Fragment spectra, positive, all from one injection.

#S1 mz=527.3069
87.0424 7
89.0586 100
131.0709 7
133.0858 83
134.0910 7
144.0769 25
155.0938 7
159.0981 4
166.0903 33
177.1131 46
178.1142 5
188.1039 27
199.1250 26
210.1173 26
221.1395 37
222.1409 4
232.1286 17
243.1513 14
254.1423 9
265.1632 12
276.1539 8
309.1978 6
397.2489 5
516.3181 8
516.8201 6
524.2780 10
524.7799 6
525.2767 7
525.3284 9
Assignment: Tentative composition C24H47O12+. A better scan would help confirm this. Confidence 0.72. Observed at 3.5 min.
Peaks:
  89.0586: C4H9O2+
  131.0709: C6H11O3+
  133.0858: C6H13O3+
  265.1632: C12H25O6+

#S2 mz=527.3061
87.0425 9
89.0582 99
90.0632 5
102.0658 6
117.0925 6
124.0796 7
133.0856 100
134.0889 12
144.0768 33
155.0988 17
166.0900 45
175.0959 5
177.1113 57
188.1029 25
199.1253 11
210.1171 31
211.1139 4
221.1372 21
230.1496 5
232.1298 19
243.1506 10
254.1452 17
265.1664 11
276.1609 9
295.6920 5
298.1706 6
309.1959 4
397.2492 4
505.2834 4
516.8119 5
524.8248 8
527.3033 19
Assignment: Tentative composition C24H47O12+. A better scan would help confirm this. Confidence 0.72. Observed at 3.5 min.
Peaks:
  133.0856: C6H13O3+
  175.0959: C8H15O4+
  177.1113: C8H17O4+
  221.1372: C10H21O5+
  527.3033: C24H47O12+ precursor

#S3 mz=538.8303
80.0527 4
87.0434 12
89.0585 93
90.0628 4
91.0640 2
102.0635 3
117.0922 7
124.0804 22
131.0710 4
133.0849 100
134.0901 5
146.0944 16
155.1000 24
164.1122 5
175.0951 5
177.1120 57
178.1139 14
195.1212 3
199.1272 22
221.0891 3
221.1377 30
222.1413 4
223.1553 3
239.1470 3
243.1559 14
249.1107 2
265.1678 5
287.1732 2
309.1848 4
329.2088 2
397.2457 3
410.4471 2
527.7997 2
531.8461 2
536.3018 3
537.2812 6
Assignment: Fragments with one fitting formula: 89.0585 C4H9O2+, 87.0434 C4H7O2+. Formula: undetermined. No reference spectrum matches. Observed at 3.5 min.

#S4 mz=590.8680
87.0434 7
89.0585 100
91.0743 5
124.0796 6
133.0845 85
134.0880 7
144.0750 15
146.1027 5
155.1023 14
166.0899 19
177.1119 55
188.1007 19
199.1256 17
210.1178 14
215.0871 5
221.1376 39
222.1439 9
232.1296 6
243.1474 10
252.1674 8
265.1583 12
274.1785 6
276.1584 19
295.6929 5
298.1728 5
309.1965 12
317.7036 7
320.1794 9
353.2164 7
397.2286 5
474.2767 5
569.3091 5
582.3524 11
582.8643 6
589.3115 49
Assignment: Fragments with one fitting formula: 89.0585 C4H9O2+, 87.0434 C4H7O2+. Formula: undetermined. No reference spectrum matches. Observed at 3.6 min.

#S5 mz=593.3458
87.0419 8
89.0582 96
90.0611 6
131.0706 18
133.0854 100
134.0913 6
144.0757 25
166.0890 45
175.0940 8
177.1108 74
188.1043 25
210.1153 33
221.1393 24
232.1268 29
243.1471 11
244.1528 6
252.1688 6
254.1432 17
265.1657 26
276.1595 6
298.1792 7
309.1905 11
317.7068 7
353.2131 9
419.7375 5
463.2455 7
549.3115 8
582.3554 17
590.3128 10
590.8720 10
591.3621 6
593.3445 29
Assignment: Fragments with one fitting formula: 144.0757 C5H10N3O2+, 131.0706 C6H11O3+. Formula: undetermined. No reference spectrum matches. Observed at 3.6 min.

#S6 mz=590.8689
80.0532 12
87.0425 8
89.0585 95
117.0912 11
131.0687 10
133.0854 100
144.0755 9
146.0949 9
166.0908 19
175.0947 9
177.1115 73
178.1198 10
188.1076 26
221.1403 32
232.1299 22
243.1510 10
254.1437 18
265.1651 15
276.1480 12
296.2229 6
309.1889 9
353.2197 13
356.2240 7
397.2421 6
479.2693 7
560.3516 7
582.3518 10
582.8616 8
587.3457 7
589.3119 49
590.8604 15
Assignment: Fragments with one fitting formula: 144.0755 C5H10N3O2+, 117.0912 C6H13O2+, 89.0585 C4H9O2+. Formula: undetermined. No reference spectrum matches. Observed at 3.6 min.

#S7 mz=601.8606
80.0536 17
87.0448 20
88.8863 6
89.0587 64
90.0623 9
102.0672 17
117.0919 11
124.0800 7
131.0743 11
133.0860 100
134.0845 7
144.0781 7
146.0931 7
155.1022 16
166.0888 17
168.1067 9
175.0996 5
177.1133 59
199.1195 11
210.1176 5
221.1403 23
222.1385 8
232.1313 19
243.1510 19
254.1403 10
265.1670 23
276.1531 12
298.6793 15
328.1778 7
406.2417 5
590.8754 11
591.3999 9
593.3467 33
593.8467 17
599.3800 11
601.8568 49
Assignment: Fragments with one fitting formula: 133.0860 C6H13O3+, 89.0587 C4H9O2+, 87.0448 C4H7O2+. Formula: undetermined. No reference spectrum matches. Observed at 3.6 min.

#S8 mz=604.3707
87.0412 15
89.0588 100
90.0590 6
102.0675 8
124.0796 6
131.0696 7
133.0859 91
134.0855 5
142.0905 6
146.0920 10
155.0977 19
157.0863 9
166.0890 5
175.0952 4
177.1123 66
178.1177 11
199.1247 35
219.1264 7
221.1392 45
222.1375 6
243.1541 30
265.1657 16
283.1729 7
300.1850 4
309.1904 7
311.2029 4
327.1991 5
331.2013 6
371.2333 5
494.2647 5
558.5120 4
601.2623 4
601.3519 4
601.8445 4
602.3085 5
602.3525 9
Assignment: Tentative composition C30H54NO11+. A better scan would help confirm this. Confidence 0.89. Observed at 3.6 min.
Peaks:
  89.0588: C4H9O2+
  131.0696: C6H11O3+
  133.0859: C6H13O3+
  157.0863: C8H13O3+
  175.0952: C8H15O4+
  177.1123: C8H17O4+
  221.1392: C10H21O5+
  265.1657: C12H25O6+
  283.1729: C12H27O7+
  309.1904: C14H29O7+
  327.1991: C14H31O8+

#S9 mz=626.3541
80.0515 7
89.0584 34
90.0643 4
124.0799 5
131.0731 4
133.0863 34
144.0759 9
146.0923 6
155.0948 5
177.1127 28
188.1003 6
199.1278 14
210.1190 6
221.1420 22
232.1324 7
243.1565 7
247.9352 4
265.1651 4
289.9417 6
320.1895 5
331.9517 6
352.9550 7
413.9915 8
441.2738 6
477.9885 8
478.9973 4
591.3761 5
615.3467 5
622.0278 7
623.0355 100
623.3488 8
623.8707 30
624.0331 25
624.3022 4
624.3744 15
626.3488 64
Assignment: Tentative composition C30H53NNaO11+. Another ion of the same compound would help confirm this. Observed at 3.6 min.

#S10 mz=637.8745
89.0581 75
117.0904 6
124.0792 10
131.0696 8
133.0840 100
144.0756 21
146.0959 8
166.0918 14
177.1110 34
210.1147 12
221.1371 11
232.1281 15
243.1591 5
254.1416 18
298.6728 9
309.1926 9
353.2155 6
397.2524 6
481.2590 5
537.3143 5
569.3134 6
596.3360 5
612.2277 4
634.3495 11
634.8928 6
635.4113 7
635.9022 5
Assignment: Fragments with one fitting formula: 146.0959 C10H12N+, 144.0756 C5H10N3O2+. Formula: undetermined. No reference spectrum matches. Observed at 3.6 min.

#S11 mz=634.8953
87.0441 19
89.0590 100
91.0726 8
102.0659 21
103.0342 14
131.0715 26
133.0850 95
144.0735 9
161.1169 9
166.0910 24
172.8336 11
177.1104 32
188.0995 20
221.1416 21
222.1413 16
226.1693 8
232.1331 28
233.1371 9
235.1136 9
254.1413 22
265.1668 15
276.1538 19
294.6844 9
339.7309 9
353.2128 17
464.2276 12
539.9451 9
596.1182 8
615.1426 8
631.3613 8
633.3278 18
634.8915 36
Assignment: Fragments with one fitting formula: 89.0590 C4H9O2+, 87.0441 C4H7O2+. Formula: undetermined. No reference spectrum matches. Observed at 3.6 min.

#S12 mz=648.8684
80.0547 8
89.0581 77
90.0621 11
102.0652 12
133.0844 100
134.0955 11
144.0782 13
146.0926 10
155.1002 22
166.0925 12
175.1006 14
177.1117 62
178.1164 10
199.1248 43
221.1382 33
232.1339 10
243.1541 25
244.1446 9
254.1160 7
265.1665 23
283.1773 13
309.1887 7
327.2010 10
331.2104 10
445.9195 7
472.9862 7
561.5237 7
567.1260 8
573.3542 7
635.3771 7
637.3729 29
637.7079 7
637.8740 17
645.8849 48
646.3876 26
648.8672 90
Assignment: Fragments with one fitting formula: 134.0955 C9H12N+, 102.0652 C3H8N3O+. Formula: undetermined. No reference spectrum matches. Observed at 3.6 min.

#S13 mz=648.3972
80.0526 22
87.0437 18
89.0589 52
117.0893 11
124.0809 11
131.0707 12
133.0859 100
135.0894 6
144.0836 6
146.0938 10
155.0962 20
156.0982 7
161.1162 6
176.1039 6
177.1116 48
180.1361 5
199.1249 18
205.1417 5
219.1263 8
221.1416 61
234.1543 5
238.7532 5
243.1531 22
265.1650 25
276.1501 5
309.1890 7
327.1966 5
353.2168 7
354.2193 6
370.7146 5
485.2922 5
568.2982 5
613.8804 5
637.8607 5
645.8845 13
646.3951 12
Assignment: Tentative composition C32H58NO12+. A better scan would help confirm this. Confidence 0.81. Observed at 3.7 min.
Peaks:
  87.0437: C4H7O2+
  89.0589: C4H9O2+
  131.0707: C6H11O3+
  133.0859: C6H13O3+
  161.1162: C8H17O3+
  177.1116: C8H17O4+
  205.1417: C10H21O4+
  221.1416: C13H19NO2+•
  265.1650: C12H25O6+
  309.1890: C14H29O7+
  327.1966: C21H27O3+
  353.2168: C16H33O8+
  354.2193: C26H28N+
  485.2922: C22H45O11+ (C10H13NO lost)

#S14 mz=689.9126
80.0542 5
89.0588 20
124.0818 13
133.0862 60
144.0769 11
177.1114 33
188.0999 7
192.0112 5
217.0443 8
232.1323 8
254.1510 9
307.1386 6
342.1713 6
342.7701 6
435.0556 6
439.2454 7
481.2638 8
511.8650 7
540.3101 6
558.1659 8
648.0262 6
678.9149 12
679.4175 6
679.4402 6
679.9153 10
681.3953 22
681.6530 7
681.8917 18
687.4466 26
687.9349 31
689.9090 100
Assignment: Fragments with one fitting formula: 133.0862 C6H13O3+, 89.0588 C4H9O2+. Formula: undetermined. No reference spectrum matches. Observed at 3.7 min.

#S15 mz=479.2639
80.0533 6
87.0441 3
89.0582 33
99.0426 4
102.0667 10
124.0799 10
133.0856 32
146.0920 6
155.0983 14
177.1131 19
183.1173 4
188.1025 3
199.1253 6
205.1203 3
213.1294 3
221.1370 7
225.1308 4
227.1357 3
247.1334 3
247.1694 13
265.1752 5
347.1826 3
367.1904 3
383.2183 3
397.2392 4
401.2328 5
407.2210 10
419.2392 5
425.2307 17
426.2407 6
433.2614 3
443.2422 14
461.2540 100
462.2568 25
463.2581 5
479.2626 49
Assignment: Tentative composition C26H39O8+. Confidence 0.59. Observed at 3.7 min.
Peaks:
  133.0856: C6H13O3+
  183.1173: C14H15+
  221.1370: C10H21O5+
  247.1694: C16H23O2+
  401.2328: C24H33O5+ (C2H6O3 lost)
  407.2210: C26H31O4+ (H8O4 lost)
  419.2392: C24H35O6+ (C2H4O2 lost)
  425.2307: C26H33O5+ (3 H2O lost)
  443.2422: C26H35O6+ (2 H2O lost)
  461.2540: C26H37O7+ (H2O lost)
  479.2626: C26H39O8+ precursor

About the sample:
Sample origin: Homo sapiens
MS platform: maXis
Study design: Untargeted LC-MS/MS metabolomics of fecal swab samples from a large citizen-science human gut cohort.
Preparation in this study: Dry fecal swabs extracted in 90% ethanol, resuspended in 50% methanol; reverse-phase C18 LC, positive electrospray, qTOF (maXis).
Material: feces
Clinical group: unhealthy (not otherwise specified)
Extract: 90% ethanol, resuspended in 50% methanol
Study: AmericanGut3K dataset
Tags: Fecal
MassIVE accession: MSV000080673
